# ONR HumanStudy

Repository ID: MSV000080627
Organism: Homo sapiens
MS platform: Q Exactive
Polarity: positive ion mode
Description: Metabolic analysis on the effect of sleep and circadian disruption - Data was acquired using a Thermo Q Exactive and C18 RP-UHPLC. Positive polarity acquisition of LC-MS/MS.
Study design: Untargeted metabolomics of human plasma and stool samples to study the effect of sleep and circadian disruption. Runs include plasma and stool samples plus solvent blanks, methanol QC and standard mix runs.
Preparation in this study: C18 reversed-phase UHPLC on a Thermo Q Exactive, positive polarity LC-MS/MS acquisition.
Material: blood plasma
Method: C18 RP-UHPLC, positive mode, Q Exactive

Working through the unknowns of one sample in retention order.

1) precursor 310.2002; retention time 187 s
310.1999: 31.4 [C17H28NO4+ (precursor)]
286.9258: 3.4
251.1310: 5.3
245.1029: 9.5
218.0226: 4.5
156.0766: 34.3
156.0112: 30.9
149.0980: 5.6
144.1035: 2.5
121.1012: 9.8 [C9H13+]
108.0442: 16.3 [C6H6NO+]
107.0501: 2.0
93.0697: 5.4 [C7H9+]
92.0493: 5.6 [C6H6N+]
86.0324: 3.3
85.0283: 100.0 [C4H5O2+]
81.0706: 2.4
79.0543: 3.9
60.0811: 5.1 [C3H10N+]
-> Tentatively the lipid CAR 10:3 (C17H27NO4, [M+H]+). This scan alone may not settle the call. Confidence 0.57.

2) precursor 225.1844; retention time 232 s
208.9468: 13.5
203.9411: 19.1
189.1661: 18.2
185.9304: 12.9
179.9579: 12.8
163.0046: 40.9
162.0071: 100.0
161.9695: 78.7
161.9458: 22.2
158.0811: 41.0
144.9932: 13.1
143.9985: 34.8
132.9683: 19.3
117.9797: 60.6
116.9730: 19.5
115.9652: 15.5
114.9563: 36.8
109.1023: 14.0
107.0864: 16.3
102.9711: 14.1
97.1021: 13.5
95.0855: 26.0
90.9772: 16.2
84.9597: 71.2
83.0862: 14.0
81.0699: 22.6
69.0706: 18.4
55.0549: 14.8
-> Ion formula probably C14H25O2+. Another ion of the same compound would help confirm this. Some main peaks are unassigned, so the spectrum may be mixed.

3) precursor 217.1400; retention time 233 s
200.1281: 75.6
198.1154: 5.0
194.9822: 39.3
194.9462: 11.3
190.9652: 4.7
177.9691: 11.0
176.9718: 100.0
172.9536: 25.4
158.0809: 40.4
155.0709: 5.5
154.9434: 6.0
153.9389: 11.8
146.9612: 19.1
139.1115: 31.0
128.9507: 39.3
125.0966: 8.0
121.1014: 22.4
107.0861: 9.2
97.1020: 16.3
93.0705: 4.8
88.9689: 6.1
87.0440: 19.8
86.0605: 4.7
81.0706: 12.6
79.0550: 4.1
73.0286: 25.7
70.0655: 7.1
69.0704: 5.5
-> No confident match or formula.

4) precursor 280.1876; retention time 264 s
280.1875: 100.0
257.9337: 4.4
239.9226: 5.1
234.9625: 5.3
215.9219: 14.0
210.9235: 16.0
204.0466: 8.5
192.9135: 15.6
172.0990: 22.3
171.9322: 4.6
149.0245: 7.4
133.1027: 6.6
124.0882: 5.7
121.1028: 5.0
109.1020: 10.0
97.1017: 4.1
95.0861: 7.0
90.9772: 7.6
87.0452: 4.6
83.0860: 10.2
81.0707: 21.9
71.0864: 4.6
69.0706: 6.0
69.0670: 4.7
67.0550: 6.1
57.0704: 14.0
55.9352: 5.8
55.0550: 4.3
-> Small ions: 109.1020 C8H13+, 97.1017 C7H13+, 95.0861 C7H11+, 83.0860 C6H11+, 81.0707 C6H9+, 71.0864 C5H11+, 69.0706 C5H9+, 67.0550 C5H7+, 57.0704 C4H9+, 55.0550 C4H7+.

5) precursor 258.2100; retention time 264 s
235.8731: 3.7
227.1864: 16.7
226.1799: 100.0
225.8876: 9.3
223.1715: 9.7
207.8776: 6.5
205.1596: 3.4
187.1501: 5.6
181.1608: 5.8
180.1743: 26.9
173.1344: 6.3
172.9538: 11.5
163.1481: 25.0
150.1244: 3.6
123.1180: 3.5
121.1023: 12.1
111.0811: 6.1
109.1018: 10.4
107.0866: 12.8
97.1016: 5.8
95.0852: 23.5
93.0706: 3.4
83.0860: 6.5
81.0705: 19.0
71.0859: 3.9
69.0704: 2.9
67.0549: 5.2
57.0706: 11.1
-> Small ions: 57.0706 C4H9+.

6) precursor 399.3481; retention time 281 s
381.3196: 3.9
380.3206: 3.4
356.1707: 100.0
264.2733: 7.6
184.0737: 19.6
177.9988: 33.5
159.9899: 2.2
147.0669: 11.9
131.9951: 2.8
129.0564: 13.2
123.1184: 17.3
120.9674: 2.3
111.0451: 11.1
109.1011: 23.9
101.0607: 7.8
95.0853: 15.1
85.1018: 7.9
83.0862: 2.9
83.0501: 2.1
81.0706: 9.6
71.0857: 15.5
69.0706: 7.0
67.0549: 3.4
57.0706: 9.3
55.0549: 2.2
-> Small ions: 109.1011 C8H13+, 95.0853 C7H11+, 85.1018 C6H13+, 81.0706 C6H9+, 71.0857 C5H11+, 69.0706 C5H9+, 57.0706 C4H9+.

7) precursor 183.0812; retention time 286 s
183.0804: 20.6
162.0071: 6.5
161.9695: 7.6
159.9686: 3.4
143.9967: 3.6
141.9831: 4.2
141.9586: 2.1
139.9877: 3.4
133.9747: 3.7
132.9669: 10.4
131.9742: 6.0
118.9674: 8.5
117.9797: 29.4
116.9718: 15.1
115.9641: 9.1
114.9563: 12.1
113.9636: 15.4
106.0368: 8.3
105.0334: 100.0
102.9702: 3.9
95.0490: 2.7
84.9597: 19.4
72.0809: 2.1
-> [M+H]+ of C13H10O, probably Benzophenone, O=C(c1ccccc1)c1ccccc1.

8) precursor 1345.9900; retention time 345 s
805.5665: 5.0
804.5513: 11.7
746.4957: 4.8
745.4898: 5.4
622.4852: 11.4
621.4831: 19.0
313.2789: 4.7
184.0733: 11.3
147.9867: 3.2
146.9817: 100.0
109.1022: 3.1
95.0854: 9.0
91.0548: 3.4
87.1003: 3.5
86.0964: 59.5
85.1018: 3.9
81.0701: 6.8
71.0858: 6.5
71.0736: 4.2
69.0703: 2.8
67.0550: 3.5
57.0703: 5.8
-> Small ions: 95.0854 C7H11+, 86.0964 C5H12N+, 81.0701 C6H9+, 71.0858 C5H11+, 57.0703 C4H9+.

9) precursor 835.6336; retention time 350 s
654.6258: 2.1
652.6166: 8.9
651.5280: 7.2
185.0782: 3.3
184.0732: 38.5 [C5H15NO4P+]
147.9865: 2.1
146.9817: 100.0
125.0007: 2.1
109.1022: 3.7
107.0862: 2.0
97.1020: 3.9
95.0862: 6.1 [C7H11+]
93.0705: 4.7 [C7H9+]
89.0598: 8.3
87.1004: 3.6
86.0964: 69.9 [C5H12N+]
85.1018: 3.6
81.0706: 6.0 [C6H9+]
71.0857: 6.4 [C5H11+]
71.0737: 3.8
69.0706: 5.3 [C5H9+]
67.0549: 5.1 [C5H7+]
57.0702: 7.9 [C4H9+]
-> Ion formula probably C48H88N2O7P+. Another ion of the same compound would help confirm this. Confidence 0.70.

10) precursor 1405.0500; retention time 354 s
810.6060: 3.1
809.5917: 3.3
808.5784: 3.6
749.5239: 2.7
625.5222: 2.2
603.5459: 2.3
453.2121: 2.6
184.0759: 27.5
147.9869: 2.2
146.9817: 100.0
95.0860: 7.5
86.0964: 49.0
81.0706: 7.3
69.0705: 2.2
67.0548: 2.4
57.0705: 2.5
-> Small ions: 95.0860 C7H11+, 86.0964 C5H12N+, 81.0706 C6H9+.

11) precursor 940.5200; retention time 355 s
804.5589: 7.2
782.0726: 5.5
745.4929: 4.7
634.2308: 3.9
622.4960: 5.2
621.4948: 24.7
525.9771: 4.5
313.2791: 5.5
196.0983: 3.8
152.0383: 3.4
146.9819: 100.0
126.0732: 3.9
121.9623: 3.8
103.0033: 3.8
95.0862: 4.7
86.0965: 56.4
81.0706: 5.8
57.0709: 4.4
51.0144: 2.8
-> Small ions: 86.0965 C5H12N+, 81.0706 C6H9+. Often a marker: 86.0965 (leucine or isoleucine immonium); isomers are possible.

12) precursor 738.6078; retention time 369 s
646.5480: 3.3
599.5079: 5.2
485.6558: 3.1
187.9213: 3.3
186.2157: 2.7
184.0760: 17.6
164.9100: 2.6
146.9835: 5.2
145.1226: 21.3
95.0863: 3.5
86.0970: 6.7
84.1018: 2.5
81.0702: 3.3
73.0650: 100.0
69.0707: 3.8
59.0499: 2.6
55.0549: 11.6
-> Small ions: 145.1226 C8H17O2+, 86.0970 C5H12N+, 73.0650 C4H9O+, 55.0549 C4H7+.

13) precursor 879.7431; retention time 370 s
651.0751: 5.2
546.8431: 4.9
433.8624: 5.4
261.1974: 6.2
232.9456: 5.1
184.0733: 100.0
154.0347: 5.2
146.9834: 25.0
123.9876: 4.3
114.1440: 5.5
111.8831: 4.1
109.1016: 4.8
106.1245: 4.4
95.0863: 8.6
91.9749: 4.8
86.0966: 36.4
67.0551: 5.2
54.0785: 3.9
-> Small ions: 95.0863 C7H11+, 86.0966 C5H12N+, 67.0551 C5H7+.

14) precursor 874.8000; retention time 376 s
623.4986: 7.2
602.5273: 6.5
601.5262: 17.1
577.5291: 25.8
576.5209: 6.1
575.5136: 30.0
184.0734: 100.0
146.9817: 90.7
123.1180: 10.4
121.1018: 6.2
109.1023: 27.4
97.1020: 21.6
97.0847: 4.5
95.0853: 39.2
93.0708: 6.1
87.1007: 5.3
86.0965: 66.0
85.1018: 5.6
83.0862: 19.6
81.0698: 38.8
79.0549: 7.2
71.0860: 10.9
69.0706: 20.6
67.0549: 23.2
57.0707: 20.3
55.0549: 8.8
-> Small ions: 121.1018 C9H13+, 97.1020 C7H13+, 95.0853 C7H11+, 86.0965 C5H12N+, 85.1018 C6H13+, 83.0862 C6H11+, 81.0698 C6H9+, 79.0549 C6H7+, 71.0860 C5H11+, 69.0706 C5H9+, 67.0549 C5H7+, 57.0707 C4H9+, 55.0549 C4H7+.

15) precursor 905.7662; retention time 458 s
255.1925: 5.3
226.9520: 47.9
184.0733: 65.0 [C5H15NO4P+]
158.9651: 19.1
146.9819: 87.7
110.0199: 4.8
109.1016: 8.6 [C8H13+]
107.0862: 7.3 [C8H11+]
104.1075: 9.6 [C5H14NO+]
103.9501: 5.7
95.0861: 9.1 [C7H11+]
93.0708: 6.9 [C7H9+]
90.9770: 11.5
86.0964: 100.0 [C5H12N+]
81.0704: 10.4 [C6H9+]
69.0706: 11.0 [C5H9+]
67.0549: 7.3 [C5H7+]
57.0705: 6.4 [C4H9+]
-> Tentatively the lipid PC 43:0 (C51H102NO8P, [M+NH4]+). Confidence 0.52.

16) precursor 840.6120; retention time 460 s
185.0768: 6.5
184.0732: 100.0 [C5H15NO4P+]
146.9817: 13.5
124.9997: 3.3
86.0963: 19.6 [C5H12N+]
-> Ion formula probably C47H87NO9P+. Confidence 0.50.

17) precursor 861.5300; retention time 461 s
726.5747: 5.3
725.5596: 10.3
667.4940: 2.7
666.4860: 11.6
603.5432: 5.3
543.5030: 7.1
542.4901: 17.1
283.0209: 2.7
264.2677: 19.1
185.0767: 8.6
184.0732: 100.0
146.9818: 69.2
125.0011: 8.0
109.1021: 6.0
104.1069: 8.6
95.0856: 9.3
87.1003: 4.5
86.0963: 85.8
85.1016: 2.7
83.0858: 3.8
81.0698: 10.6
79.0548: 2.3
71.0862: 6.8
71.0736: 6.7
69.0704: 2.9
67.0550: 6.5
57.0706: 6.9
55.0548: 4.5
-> Small ions: 104.1069 C5H14NO+, 95.0856 C7H11+, 86.0963 C5H12N+, 81.0698 C6H9+, 71.0862 C5H11+, 67.0550 C5H7+, 57.0706 C4H9+.
